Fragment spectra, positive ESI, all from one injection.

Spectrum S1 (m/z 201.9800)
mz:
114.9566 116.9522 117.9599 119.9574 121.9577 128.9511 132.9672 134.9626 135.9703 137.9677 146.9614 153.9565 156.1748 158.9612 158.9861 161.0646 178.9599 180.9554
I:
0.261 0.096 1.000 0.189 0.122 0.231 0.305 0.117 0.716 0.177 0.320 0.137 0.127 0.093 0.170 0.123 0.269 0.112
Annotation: Likely inorganic or metal-containing ion. Estimated probability 0.80. Retention time: 1239 s.

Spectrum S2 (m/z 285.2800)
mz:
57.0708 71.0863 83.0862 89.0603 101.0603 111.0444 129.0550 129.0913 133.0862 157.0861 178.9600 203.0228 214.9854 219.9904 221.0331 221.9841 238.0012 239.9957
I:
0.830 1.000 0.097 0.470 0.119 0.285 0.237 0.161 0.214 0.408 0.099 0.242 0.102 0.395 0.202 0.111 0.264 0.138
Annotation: Best ion formula, uncertain: C18H37O2+. Retention time: 1240 s.

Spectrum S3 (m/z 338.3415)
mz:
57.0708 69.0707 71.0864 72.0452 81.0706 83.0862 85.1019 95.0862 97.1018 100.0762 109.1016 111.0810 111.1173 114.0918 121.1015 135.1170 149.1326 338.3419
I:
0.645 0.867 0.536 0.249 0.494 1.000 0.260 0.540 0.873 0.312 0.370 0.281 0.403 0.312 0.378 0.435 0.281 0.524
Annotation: C22H44NO+; most likely C22H43NO as [M+H]+. No structure assigned. Likely class: Fatty Acyls. Estimated probability 0.93. Retention time: 1212 s.
Peak assignments: 57.0708 = C4H9+; 69.0707 = C5H9+; 71.0864 = C5H11+; 72.0452 = C3H6NO+; 81.0706 = C6H9+; 83.0862 = C6H11+; 85.1019 = C6H13+; 95.0862 = C7H11+; 97.1018 = C7H13+; 100.0762 = C5H10NO+; 109.1016 = C8H13+; 111.0810 = C7H11O+; 111.1173 = C8H15+; 114.0918 = C6H12NO+; 121.1015 = C9H13+; 135.1170 = C10H15+; 149.1326 = C11H17+; 338.3419 = precursor

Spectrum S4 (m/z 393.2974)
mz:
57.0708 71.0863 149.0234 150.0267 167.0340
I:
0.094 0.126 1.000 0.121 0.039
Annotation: Composition C22H42NaO4+; not identified further. Retention time: 1232 s.

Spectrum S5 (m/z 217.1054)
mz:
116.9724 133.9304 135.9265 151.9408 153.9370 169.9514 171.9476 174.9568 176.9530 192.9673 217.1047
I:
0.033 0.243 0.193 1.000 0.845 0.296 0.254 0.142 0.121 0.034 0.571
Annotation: Likely inorganic or metal-containing ion. Estimated probability 0.80. Retention time: 1237 s.

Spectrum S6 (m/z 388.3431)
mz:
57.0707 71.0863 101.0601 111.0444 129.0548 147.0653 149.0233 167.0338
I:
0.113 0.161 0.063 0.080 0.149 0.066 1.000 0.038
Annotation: Composition C22H46NO4+; not identified further. Retention time: 1223 s.

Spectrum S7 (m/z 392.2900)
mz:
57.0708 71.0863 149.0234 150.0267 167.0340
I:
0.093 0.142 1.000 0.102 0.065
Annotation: Low-mass fragments fit 71.0863 C5H11+, 57.0708 C4H9+. Retention time: 1228 s.

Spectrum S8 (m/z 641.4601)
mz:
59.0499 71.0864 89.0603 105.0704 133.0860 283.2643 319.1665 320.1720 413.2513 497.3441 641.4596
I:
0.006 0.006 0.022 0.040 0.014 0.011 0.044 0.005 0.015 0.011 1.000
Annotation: Low-mass fragments fit 105.0704 C8H9+, 89.0603 C4H9O2+, 71.0864 C5H11+, 59.0499 C3H7O+. Possible markers: 89.0603 (polyethylene glycol unit). Ranked ion formulas (unconfirmed): C31H65N2O11+ (100% of fragment height). Retention time: 1221 s.

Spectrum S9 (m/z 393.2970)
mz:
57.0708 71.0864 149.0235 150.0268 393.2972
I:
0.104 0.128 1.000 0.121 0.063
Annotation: Composition C22H42NaO4+; not identified further. Retention time: 1226 s.

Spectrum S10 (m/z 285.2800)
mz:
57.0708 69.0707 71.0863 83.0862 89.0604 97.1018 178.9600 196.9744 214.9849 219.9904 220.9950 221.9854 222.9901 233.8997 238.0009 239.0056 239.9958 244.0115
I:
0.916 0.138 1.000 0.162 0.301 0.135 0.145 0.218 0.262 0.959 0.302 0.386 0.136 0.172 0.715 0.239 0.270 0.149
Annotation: Composition C18H37O2+; not identified further. Some main peaks are unassigned, so the spectrum may be mixed. Retention time: 1231 s.

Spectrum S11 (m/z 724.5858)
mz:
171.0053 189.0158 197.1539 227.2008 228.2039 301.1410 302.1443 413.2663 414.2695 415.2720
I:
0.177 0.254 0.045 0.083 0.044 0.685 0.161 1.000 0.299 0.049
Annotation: Ranked ion formulas (unconfirmed): C39H83NO8P+ (76% of fragment height). Retention time: 1205 s.

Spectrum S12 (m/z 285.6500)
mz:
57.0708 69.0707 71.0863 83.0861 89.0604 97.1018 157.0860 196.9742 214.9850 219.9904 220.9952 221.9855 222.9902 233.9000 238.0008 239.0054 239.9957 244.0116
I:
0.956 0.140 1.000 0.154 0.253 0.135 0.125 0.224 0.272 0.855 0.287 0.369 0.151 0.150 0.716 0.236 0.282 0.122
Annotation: Low-mass fragments fit 83.0861 C6H11+, 71.0863 C5H11+, 69.0707 C5H9+, 57.0708 C4H9+. Retention time: 1230 s.

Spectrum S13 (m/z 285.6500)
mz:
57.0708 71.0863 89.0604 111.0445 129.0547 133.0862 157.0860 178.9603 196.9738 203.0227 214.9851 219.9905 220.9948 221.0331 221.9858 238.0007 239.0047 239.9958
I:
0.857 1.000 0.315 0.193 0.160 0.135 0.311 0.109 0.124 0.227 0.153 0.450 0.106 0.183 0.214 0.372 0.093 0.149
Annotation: Low-mass fragments fit 71.0863 C5H11+, 57.0708 C4H9+. Retention time: 1237 s.

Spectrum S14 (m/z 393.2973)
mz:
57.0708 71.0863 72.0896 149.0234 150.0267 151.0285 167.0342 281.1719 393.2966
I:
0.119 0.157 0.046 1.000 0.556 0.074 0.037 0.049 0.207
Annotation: Composition C22H42NaO4+; not identified further. Retention time: 1228 s.

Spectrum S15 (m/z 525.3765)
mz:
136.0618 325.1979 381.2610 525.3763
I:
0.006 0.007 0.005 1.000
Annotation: Composition C28H54NaO7+; not identified further. This ion alone may not settle the call. Retention time: 1212 s.

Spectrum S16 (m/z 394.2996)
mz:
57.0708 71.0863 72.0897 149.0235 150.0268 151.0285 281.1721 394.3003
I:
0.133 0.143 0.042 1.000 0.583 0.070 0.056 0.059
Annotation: Low-mass fragments fit 71.0863 C5H11+, 57.0708 C4H9+. Retention time: 1222 s.

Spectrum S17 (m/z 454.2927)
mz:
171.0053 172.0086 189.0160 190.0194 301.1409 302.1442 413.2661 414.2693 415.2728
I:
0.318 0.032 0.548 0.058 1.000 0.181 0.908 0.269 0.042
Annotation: Best ion formula, uncertain: C26H41NNaO4+. This ion alone may not settle the call. Estimated probability 0.76. Retention time: 1223 s.
Peak assignments: 189.0160 = C8H6NaO4+; 301.1409 = C16H22NaO4+; 413.2661 = C24H38NaO4+ (C2H3N lost)

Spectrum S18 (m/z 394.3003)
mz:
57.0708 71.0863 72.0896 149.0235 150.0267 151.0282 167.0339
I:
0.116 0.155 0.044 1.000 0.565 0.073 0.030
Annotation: Low-mass fragments fit 71.0863 C5H11+, 57.0708 C4H9+. Retention time: 1215 s.

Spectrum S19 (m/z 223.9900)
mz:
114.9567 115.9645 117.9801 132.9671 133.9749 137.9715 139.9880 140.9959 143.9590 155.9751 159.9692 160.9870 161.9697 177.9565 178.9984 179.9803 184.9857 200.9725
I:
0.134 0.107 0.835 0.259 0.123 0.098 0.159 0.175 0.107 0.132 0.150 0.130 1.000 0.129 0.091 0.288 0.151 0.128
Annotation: Likely inorganic or metal-containing ion. Estimated probability 0.80. Retention time: 1238 s.

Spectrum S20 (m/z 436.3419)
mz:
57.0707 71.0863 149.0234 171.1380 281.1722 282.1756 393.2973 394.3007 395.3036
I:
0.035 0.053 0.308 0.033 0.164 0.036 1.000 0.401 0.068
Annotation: C26H46NO4+; most likely C26H42O4 as [M+NH4]+. No structure assigned. Retention time: 1221 s.

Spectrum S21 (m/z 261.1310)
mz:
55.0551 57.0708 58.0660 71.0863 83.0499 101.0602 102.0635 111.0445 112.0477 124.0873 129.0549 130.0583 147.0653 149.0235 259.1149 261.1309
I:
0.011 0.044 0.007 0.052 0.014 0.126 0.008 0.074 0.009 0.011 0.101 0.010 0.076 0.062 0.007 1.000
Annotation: Low-mass fragments fit 124.0873 C6H10N3+, 83.0499 C5H7O+, 71.0863 C5H11+, 58.0660 C3H8N+, 57.0708 C4H9+, 55.0551 C4H7+. Ranked ion formulas (unconfirmed): C8H17N6O4+ (80% of fragment height); C10H22NaO6+ (70% of fragment height). Retention time: 1227 s.

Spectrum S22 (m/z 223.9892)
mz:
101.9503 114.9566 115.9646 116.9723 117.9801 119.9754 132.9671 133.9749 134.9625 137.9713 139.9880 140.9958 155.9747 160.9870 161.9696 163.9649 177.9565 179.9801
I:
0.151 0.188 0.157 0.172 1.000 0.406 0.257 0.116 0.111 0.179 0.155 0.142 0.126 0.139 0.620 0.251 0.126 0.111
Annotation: Likely inorganic or metal-containing ion. Estimated probability 0.80. Retention time: 1240 s.

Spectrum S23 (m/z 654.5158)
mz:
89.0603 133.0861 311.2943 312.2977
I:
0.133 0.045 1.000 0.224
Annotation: Likely CCCCCCCCCCCCCCCCCC(=O)OCCOCCOCCOCCOCCOCCOCCOCCO or a close isomer (C34H68O10, [M+NH4]+). Likely class: Fatty Acyls. Estimated probability 0.74. Retention time: 1201 s.
Candidates for C34H68O10 [M+NH4]+, with the chance of each: CCCCCCCCCCCCCCCCCC(=O)OCCOCCOCCOCCOCCOCCOCCOCCO 74%; something else 26%
Peak assignments: 311.2943 = C20H39O2+

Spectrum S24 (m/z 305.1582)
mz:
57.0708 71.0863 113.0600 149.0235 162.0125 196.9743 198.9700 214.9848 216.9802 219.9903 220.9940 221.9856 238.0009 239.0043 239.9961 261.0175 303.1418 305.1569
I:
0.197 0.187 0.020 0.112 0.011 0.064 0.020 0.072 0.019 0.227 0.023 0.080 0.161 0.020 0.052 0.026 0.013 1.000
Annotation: Low-mass fragments fit 113.0600 C6H9O2+, 71.0863 C5H11+, 57.0708 C4H9+. Retention time: 1237 s.

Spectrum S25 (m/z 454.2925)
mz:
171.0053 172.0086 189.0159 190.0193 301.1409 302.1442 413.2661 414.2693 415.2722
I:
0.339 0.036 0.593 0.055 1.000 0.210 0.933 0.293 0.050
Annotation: Ranked ion formulas (unconfirmed): C21H45NO7P+ (78% of fragment height). Retention time: 1219 s.

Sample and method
Organism or sample type: Theonella swinhoei
Instrument: Q Exactive
Run details: strain: yellow chemotype; material: whole sponge
Dataset: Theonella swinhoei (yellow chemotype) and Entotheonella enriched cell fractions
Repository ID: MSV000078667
